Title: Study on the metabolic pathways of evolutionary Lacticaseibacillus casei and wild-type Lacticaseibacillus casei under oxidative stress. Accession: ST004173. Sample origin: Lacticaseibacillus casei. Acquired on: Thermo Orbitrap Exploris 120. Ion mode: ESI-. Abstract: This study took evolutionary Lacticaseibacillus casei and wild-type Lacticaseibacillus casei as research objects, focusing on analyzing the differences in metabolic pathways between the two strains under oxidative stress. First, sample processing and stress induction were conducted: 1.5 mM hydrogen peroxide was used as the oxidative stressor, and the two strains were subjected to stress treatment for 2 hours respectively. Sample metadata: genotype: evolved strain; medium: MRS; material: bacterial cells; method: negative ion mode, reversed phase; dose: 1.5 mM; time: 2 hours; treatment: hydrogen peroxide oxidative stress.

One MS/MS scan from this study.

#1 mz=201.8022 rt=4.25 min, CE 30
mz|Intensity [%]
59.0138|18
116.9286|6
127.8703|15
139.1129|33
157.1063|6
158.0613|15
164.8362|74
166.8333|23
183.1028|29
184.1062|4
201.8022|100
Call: Likely inorganic or metal-containing ion. This scan alone may not settle the call. (p = 0.78) The spectrum may be mixed.
